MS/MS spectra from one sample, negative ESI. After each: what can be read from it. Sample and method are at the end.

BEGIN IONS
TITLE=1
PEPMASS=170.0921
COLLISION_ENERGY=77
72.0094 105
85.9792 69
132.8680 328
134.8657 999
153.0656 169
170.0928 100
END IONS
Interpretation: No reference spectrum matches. Formula: undetermined. The spectrum may be mixed. tR 3.6 min.

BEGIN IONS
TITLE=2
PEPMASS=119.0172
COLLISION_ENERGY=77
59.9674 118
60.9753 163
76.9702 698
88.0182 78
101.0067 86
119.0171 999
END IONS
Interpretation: Best ion formula, uncertain: C4H7O2S-. Likely class: Sulfonyls. tR 3.5 min.
Annotated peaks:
  m/z 60.9753 CHOS- (loss of C3H6O)
  m/z 76.9702 CHO2S- (loss of C3H6)
  m/z 101.0067 C4H5OS- (loss of H2O)
  m/z 119.0171 C4H7O2S- precursor

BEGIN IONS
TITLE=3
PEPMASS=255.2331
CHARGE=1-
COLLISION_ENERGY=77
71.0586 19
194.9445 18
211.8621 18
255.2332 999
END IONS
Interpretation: The ion is C16H31O2-. tR 3.5 min.

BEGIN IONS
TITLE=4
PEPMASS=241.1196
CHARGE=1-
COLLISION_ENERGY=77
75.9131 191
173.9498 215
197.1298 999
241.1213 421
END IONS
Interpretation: Likely formula C11H18N2O4 ([M-H]-, ion C11H17N2O4-). Likely class: Carboxylic acids and derivatives. tR 3.5 min.
Candidates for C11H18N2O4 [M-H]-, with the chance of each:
  Pyroglutamylleucine, CC(C)CC(NC(=O)C1CCC(=O)N1)C(=O)O (0.14)
  CC(C)CC1NC(=O)C(CCC(=O)O)NC1=O (0.03)
  not listed (0.83)
Annotated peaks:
  m/z 197.1298 C10H17N2O2- (loss of CO2)
  m/z 241.1213 C11H17N2O4- precursor

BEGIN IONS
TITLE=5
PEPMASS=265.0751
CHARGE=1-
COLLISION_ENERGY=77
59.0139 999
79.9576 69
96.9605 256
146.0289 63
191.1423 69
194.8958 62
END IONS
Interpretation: Likely formula C10H18O6S ([M-H]-, ion C10H17O6S-). A better scan would help confirm this. tR 3.5 min.
Annotated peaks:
  m/z 59.0139 C2H3O2-
  m/z 96.9605 HO4S- (loss of C10H16O2)

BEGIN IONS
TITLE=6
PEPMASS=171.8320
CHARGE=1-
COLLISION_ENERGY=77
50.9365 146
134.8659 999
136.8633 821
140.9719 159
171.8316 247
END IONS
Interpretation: Reads as inorganic or metal-containing ion. A better scan would help confirm this. tR 3.5 min.

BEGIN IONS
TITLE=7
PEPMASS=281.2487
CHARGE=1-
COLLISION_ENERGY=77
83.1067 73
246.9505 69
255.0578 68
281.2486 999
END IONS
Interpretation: The ion is C18H33O2-. Possibly formed in the source. tR 3.6 min.

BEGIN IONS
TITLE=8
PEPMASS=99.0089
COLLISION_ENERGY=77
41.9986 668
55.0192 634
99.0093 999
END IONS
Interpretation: Likely formula C4H4O3 ([M-H]-, ion C4H3O3-). tR 3.5 min.

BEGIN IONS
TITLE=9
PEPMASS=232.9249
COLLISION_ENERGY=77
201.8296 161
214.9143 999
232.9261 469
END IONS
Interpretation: Reads as inorganic or metal-containing ion. A better scan would help confirm this. tR 3.6 min.

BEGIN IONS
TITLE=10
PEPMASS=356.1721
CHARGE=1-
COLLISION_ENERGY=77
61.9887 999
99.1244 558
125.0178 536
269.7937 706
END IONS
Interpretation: Best ion formula, uncertain: C17H26NO7-. A better scan would help confirm this. Some main peaks are unassigned, so the spectrum may be mixed. tR 3.6 min.

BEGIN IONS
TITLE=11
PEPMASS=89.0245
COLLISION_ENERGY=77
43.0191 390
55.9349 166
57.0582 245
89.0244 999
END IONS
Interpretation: The ion is C3H5O3-. tR 3.5 min.

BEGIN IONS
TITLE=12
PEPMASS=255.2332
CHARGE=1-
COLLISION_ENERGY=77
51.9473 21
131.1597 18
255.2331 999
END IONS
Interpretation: The ion is C16H31O2-. A better scan would help confirm this. tR 3.5 min.

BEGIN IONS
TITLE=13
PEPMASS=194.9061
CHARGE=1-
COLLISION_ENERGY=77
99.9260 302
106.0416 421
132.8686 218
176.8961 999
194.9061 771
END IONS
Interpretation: Reads as inorganic or metal-containing ion. tR 3.6 min.

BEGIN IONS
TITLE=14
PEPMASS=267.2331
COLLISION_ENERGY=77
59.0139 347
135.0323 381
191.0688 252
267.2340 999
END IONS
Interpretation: Best ion formula, uncertain: C17H31O2-. A better scan would help confirm this. tR 3.5 min.

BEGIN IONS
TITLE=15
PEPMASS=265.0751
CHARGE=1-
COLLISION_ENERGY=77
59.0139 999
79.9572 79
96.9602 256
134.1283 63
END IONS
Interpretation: Likely formula C10H18O6S ([M-H]-, ion C10H17O6S-). A better scan would help confirm this. tR 3.6 min.
Annotated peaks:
  m/z 59.0139 C2H3O2-
  m/z 96.9602 HO4S- (loss of C10H16O2)

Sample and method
Organism or sample type: Escherichia coli
MS platform: Thermo Orbitrap Exploris 240
Material: bacterial cell pellet
Dose: 4x MIC
Time: 4 h
Strain: clinical isolate
Dataset: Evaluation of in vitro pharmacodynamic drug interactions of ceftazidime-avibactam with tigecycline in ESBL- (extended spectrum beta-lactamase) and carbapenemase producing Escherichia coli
